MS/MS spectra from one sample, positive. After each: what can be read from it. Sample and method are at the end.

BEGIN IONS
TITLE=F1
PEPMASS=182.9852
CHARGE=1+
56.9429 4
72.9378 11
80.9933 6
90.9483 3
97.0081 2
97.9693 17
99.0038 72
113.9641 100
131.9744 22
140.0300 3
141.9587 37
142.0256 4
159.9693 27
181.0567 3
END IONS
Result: Reads as inorganic or metal-containing ion. It comes off at 259 s.

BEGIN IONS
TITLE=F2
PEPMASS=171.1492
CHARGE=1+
72.0451 27 C3H6NO+ loss of C6H13N
83.0863 8 C6H11+ loss of C3H8N2O
86.9932 5
87.9941 12
88.9532 5
89.0715 51 C3H9N2O+ loss of C6H10
105.0036 7
106.0043 14
120.0328 5
129.0198 9
130.0170 8
148.0275 12
153.0914 5
171.1492 100 precursor
END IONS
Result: Likely formula C9H18N2O ([M+H]+, ion C9H19N2O+). It comes off at 259 s.
Chance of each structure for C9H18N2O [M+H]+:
3-Cyclohexyl-1,1-dimethylurea, CN(C)C(=O)NC1CCCCC1 0.35
other 0.65

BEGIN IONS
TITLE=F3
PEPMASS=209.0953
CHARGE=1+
72.0451 51 C3H6NO+
84.9604 46
97.0082 34
106.9924 67
120.0478 25 C4H10NOS+ loss of C3H7NO2
125.0029 87
163.0279 26
167.0556 25
167.9510 19
173.0743 47 C7H13N2OS+ loss of 2 H2O
190.9940 34
191.0849 22 C7H15N2O2S+ loss of H2O
192.0688 100 C7H14NO3S+ loss of NH3
209.0951 73 precursor
END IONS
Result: Ion formula probably C7H17N2O3S+. Another ion of the same compound would help confirm this. It comes off at 260 s.

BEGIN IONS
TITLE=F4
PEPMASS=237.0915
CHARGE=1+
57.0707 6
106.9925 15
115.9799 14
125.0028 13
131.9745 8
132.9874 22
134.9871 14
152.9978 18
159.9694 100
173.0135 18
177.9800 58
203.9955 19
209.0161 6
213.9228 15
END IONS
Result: Small ions: 57.0707 C4H9+. Formula: undetermined. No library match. It comes off at 260 s.

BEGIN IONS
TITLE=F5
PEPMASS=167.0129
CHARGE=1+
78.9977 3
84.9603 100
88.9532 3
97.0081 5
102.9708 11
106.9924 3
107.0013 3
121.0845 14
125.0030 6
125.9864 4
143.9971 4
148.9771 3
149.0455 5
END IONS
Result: Likely calcium adduct ion: CaC5H7N2O2+. It comes off at 260 s.

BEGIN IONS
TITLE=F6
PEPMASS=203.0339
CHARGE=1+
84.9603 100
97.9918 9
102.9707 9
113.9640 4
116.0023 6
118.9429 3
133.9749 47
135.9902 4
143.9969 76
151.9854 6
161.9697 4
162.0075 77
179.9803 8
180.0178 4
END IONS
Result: Likely calcium adduct ion: CaC5H11N2O4+. It comes off at 260 s.

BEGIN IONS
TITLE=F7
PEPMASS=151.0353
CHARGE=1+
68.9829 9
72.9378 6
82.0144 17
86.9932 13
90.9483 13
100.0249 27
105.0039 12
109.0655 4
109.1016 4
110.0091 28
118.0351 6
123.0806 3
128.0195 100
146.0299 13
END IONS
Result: Likely magnesium adduct ion: MgC5H7N2O2+. A better scan would help confirm this. It comes off at 260 s.

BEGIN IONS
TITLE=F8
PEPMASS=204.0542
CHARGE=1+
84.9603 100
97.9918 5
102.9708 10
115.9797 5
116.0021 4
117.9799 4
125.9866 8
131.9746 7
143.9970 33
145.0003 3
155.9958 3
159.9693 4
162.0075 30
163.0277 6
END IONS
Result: Likely calcium adduct ion: CaC7H13N2ONa+. It comes off at 260 s.

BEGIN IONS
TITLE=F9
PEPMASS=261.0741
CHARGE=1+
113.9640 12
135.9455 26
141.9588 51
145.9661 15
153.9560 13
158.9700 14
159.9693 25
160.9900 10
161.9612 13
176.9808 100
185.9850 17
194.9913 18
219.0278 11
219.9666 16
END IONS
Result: Likely iron adduct ion: FeC6H20N3O3Na+. It comes off at 260 s.

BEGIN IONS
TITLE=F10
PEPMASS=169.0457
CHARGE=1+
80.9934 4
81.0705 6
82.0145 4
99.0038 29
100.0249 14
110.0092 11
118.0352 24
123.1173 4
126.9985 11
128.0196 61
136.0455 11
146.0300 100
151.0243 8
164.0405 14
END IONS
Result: Likely magnesium adduct ion: MgC5H9N2O3+. A better scan would help confirm this. It comes off at 261 s.

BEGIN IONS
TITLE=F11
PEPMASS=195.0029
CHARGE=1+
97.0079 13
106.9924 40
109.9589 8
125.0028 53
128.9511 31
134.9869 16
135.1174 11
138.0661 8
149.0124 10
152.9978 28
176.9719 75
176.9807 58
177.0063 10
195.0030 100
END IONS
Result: Ion formula probably C3H9NaO6P+. Another ion of the same compound would help confirm this. Much of the strong signal is not assigned to this ion. It comes off at 261 s.

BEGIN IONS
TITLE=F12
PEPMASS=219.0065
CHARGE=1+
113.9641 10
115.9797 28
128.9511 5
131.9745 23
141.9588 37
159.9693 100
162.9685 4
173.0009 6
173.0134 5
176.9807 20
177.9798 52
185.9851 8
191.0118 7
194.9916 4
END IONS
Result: Reads as inorganic or metal-containing ion. It comes off at 261 s.

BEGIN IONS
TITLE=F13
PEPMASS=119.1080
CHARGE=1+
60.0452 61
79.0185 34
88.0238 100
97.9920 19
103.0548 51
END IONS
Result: Small ions: 60.0452 C2H6NO+. Formula: undetermined. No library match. It comes off at 261 s.

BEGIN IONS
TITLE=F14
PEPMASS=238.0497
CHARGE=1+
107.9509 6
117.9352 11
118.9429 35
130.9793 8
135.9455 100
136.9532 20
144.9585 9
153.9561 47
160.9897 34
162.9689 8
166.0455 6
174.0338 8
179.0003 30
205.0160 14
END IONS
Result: Reads as inorganic or metal-containing ion. It comes off at 262 s.

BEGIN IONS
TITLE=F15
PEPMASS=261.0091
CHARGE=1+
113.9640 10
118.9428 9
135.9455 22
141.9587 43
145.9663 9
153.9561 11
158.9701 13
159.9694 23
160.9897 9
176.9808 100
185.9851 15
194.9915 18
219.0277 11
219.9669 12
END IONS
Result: Reads as inorganic or metal-containing ion. It comes off at 262 s.

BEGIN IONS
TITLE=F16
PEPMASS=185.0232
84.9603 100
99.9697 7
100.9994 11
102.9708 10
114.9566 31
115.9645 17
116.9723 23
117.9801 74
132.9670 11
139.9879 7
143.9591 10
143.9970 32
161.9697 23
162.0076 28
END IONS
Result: Reads as inorganic or metal-containing ion. It comes off at 263 s.

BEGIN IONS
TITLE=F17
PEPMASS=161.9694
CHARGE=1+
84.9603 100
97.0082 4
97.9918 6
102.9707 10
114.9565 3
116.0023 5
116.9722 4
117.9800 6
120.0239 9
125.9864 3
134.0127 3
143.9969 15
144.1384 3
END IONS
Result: Reads as inorganic or metal-containing ion. It comes off at 263 s.

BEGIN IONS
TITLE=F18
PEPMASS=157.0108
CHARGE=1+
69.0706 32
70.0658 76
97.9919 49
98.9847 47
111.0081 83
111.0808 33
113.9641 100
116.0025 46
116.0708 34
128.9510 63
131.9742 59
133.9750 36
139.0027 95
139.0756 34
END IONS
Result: Formula: undetermined. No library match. It comes off at 264 s.

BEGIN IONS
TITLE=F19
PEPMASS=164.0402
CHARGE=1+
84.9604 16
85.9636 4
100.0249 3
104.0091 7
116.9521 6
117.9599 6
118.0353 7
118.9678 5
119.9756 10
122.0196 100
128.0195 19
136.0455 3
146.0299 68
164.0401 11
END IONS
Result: Neutral losses: H2O to 146.0299, 2 H2O to 128.0195. Formula: undetermined. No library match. It comes off at 264 s.

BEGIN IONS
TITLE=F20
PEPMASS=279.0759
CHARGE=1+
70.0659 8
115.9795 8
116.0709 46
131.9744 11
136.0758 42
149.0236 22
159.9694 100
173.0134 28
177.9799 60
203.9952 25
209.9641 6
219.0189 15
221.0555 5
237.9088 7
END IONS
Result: Small ions: 116.0709 C5H10NO2+, 70.0659 C4H8N+. Formula: undetermined. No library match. It comes off at 264 s.

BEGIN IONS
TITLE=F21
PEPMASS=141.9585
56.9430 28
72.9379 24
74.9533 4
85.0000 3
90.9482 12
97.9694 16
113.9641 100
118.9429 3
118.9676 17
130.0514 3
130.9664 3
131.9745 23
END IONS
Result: Reads as inorganic or metal-containing ion. It comes off at 264 s.

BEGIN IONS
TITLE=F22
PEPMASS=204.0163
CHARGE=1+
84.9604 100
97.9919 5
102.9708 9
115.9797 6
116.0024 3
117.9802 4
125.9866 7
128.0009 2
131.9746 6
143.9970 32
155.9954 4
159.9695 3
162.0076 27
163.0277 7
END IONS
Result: Reads as inorganic or metal-containing ion. It comes off at 265 s.

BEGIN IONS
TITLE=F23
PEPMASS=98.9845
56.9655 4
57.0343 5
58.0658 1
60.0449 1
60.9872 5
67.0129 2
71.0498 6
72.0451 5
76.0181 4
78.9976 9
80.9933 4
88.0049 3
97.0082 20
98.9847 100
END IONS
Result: Formula: undetermined. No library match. It comes off at 266 s.

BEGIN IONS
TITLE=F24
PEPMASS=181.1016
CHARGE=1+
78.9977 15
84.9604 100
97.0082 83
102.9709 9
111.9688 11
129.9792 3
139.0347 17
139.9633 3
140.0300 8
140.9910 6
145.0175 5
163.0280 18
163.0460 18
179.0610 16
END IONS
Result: Likely calcium adduct ion: CaC8H17N2+. It comes off at 266 s.

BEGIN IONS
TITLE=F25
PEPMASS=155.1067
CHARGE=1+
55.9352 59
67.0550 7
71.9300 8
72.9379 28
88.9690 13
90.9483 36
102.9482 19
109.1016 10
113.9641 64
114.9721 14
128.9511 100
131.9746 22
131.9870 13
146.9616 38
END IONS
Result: Ion formula probably C9H15O2+. Another ion of the same compound would help confirm this. Much of the strong signal is not assigned to this ion. It comes off at 266 s.

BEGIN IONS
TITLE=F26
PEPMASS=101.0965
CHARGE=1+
55.0549 46 C4H7+ loss of C2H6O
57.0706 7 C4H9+ loss of C2H4O
59.0499 100 C3H7O+ loss of C3H6
59.0611 21
60.0451 23
83.0497 3
83.0611 3
83.0862 65 C6H11+ loss of H2O
84.0896 3
97.0082 4
99.0038 4
101.0965 13 precursor
END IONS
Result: Likely formula C6H12O ([M+H]+, ion C6H13O+). It comes off at 266 s.
Chance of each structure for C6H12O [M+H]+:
Ethyl isopropyl ketone, CCC(=O)C(C)C 0.12
Methyl isobutyl ketone, CC(=O)CC(C)C 0.03
other 0.85

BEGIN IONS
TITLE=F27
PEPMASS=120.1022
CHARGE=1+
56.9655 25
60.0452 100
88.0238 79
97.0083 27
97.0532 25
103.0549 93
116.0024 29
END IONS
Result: Small ions: 60.0452 C2H6NO+. Formula: undetermined. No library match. It comes off at 267 s.

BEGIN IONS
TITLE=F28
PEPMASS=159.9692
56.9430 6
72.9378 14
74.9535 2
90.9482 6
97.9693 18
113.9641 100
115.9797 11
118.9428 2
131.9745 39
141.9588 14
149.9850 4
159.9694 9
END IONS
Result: Reads as inorganic or metal-containing ion. It comes off at 268 s.

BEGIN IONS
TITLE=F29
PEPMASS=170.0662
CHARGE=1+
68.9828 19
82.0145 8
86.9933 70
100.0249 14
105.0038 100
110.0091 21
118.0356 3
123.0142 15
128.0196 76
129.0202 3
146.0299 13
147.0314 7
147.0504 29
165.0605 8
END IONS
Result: Likely magnesium adduct ion: MgC6H12NO3+. It comes off at 268 s.

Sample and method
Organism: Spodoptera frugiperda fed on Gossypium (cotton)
Acquired on: Q Exactive
Preparation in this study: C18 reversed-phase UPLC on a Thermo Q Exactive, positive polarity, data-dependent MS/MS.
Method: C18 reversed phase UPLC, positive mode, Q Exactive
Material: larval midgut content
Study: Massive Cotton pos gutcontent faeces
MassIVE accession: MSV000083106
